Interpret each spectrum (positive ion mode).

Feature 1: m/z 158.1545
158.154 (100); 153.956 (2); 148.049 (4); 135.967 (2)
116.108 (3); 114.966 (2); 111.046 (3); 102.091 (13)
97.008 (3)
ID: Precursor loses C3H6 to 116.108, C4H8 to 102.091. Main product ions: 116.108 C6H14NO+, 102.091 C5H12NO+. C9H20NO+; most likely C9H19NO as [M+H]+. No structure assigned. Observed at 250 s.

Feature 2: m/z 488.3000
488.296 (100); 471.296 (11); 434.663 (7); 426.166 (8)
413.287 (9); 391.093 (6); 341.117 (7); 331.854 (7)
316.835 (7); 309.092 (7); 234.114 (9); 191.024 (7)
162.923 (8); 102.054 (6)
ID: Tentative composition C26H43NNaO6+. A better scan would help confirm this. Observed at 250 s.

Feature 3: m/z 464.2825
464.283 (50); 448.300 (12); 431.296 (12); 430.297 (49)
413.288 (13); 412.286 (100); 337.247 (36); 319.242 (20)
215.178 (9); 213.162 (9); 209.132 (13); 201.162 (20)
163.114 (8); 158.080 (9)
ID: Precursor loses H2S to 430.297. Tentative composition C26H42NO4S+. A better scan would help confirm this. (p = 0.89). Observed at 251 s.

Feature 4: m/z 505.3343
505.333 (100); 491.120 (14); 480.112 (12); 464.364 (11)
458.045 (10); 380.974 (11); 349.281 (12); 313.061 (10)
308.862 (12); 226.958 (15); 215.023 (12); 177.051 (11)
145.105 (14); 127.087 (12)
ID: The ion is C24H50NaO9+. Another ion of the same compound would help confirm this. Observed at 254 s.

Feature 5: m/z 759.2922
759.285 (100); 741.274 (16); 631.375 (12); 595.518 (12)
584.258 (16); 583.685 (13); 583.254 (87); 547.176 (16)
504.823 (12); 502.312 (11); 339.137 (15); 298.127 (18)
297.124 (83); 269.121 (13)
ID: C39H43N4O12+; most likely C39H42N4O12 as [M+H]+. No structure assigned. A better scan would help confirm this. (p = 0.80). Observed at 255 s.

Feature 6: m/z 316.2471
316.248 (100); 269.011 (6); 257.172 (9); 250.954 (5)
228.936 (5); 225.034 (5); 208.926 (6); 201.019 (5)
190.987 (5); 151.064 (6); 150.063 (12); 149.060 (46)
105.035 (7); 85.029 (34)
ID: The ion is C17H34NO4+. Class: Fatty Acyls. A better scan would help confirm this. (p = 0.96). Observed at 258 s.

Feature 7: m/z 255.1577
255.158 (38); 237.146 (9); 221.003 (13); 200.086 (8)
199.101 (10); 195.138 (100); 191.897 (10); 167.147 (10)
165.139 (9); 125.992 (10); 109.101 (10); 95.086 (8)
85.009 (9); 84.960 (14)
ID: Precursor loses C2H4O2 to 195.138, C6H10O4 to 109.101. Fragments: 195.138 C12H19O2+, 109.101 C8H13+. Tentative composition C12H24NaO4+. (p = 0.54). Observed at 260 s.

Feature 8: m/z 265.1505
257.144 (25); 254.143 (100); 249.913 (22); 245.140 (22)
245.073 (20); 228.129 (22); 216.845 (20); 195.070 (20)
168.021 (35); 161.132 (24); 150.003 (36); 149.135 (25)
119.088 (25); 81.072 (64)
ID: No confident formula. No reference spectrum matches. Observed at 279 s.

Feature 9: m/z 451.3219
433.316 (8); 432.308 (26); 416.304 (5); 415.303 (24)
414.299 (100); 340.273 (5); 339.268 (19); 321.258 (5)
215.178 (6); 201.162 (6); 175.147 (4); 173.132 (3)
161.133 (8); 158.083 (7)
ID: [M+H]+ of C26H43NO5: Glycoursodeoxycholic acid, CC(CCC(=O)NCC(=O)O)C1CCC2C3C(O)CC4CC(O)CCC4(C)C3CCC12C, or an isomer much like it. Class: Steroids and steroid derivatives. The selected precursor is its M+1 isotope peak. (p = 0.90). Observed at 281 s.

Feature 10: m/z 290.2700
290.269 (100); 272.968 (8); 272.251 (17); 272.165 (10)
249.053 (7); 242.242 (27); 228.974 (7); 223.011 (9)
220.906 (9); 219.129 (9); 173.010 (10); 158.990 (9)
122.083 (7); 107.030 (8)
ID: Tentative composition C16H36NO3+. A better scan would help confirm this. Observed at 282 s.

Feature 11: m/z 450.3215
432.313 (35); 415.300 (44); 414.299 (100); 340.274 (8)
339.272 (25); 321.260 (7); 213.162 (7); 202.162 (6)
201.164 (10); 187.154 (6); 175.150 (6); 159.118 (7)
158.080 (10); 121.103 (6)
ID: Precursor loses H2O to 432.313, 2 H2O to 414.299. C26H44NO5+; most likely C26H43NO5 as [M+H]+. No structure assigned. A better scan would help confirm this. (p = 0.76). Observed at 283 s.
Structure candidates for C26H43NO5 [M+H]+, most likely first: glycodeoxycholic acid, CC(CCC(=O)NCC(=O)O)C1CCC2C3CCC4CC(O)CCC4(C)C3CC(O)C12C 32%; none of these 68%

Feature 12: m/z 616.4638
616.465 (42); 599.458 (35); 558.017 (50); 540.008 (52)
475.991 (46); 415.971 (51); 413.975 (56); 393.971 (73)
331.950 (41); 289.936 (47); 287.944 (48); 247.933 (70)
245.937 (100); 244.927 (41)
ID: The ion is C30H66NO11+. A better scan would help confirm this. Some main peaks are unassigned, so the spectrum may be mixed. Observed at 292 s.

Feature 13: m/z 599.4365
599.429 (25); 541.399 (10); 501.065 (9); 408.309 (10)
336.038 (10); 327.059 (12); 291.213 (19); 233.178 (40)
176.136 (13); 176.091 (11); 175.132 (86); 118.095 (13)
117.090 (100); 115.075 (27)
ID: Fragment formulas: 291.213 C22H27+, 175.132 C9H19O3+, 115.075 C6H11O2+. The ion is C30H63O11+. Observed at 293 s.

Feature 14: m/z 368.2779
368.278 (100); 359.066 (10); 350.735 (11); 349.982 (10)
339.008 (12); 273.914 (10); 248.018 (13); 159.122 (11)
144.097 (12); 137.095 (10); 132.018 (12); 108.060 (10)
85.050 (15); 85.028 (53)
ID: The ion is C21H38NO4+. A better scan would help confirm this. Observed at 293 s.

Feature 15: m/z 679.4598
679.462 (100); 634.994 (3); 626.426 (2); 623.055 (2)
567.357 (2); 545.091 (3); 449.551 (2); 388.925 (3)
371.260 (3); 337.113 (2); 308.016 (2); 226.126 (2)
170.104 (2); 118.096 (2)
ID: Tentative composition C33H68NaO12+. Another ion of the same compound would help confirm this. Observed at 307 s.

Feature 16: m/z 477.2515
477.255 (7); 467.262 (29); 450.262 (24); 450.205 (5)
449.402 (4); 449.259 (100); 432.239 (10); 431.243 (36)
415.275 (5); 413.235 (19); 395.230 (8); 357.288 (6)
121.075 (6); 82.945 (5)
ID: Precursor loses CO to 449.259, CH2O2 + H2O to 413.235. No confident formula. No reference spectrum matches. Observed at 311 s.

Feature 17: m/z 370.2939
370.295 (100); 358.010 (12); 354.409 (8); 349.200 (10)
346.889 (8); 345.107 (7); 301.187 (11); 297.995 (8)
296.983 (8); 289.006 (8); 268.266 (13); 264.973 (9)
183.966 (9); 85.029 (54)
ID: The ion is C21H40NO4+. A better scan would help confirm this. Observed at 313 s.

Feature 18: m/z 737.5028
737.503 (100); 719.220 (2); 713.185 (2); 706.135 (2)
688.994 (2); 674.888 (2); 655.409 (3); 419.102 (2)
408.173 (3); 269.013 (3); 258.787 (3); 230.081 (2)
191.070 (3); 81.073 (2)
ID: Tentative composition C36H74NaO13+. Another ion of the same compound would help confirm this. Observed at 324 s.

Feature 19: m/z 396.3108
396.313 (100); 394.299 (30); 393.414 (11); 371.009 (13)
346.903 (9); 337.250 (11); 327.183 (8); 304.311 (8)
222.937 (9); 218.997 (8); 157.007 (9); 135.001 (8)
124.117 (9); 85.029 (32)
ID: Tentative composition C23H42NO4+. Observed at 324 s.

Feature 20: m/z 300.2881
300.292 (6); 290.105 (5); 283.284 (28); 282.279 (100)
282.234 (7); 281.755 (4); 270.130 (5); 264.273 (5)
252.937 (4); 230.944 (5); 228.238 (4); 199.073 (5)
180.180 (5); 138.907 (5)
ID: Precursor loses H2O to 282.279. C18H38NO2+; most likely C18H37NO2 as [M+H]+. No structure assigned. (p = 0.78). Observed at 327 s.

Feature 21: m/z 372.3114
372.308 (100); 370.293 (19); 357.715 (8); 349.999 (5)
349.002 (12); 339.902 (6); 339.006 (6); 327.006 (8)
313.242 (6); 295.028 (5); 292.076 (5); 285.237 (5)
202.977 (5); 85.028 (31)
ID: Tentative composition C21H42NO4+. Observed at 333 s.

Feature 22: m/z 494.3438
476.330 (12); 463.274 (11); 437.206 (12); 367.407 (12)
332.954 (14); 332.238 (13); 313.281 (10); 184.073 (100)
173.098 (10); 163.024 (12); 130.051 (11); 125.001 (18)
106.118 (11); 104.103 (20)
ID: By mass alone: 130.051 C5H8NO3+. Candidate ion formulas, none certain: C28H49NO4P+ (score 0.32, explains 41%). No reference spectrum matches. Observed at 339 s.

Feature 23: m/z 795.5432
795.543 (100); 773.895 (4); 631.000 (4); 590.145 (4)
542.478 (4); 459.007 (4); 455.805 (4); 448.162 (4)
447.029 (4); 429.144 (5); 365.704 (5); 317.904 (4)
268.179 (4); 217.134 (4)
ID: Tentative composition C39H80NaO14+. Another ion of the same compound would help confirm this. Observed at 339 s.

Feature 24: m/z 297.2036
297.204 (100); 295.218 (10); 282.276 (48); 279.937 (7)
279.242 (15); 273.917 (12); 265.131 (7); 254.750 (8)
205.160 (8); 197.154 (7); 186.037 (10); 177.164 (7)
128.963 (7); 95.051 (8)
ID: Tentative composition C15H30NaO4+. Another ion of the same compound would help confirm this. Observed at 340 s.

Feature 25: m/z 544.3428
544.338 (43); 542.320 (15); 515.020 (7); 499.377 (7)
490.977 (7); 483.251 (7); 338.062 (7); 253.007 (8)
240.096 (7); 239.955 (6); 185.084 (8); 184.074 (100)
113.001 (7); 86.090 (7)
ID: Tentative composition C28H51NO7P+. (p = 0.52). Observed at 342 s.

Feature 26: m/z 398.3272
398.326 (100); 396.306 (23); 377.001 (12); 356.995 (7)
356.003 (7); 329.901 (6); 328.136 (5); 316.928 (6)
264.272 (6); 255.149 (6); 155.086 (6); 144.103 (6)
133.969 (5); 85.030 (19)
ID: Tentative composition C23H44NO4+. A better scan would help confirm this. Observed at 344 s.

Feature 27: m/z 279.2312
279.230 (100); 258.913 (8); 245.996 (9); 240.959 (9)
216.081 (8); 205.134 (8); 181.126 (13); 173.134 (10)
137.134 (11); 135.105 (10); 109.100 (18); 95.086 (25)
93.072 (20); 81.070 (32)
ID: The ion is C18H31O2+. Observed at 346 s.

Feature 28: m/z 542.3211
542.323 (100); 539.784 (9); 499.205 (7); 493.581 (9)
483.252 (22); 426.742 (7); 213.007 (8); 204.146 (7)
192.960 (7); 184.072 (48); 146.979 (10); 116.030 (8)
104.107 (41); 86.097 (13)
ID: The ion is C26H50NNaO7P+. Another ion of the same compound would help confirm this. Observed at 350 s.

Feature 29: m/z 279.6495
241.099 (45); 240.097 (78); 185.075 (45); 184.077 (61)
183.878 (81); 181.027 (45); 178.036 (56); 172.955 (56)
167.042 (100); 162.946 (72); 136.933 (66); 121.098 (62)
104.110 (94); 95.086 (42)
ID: No confident formula. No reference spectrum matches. Observed at 351 s.

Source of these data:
Organism: Homo sapiens
Acquired on: impact
Preparation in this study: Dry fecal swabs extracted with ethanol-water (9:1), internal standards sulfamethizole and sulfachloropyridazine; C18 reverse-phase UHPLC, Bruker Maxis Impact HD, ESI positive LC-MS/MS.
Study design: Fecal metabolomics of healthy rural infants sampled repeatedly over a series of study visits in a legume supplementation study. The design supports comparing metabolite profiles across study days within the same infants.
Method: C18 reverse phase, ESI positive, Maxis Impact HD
Extract: ethanol-water (9:1)
Clinical group: healthy
Time: day 0
Material: feces
Title: Malawi Legume Study
Keywords: Stool, metabolomics
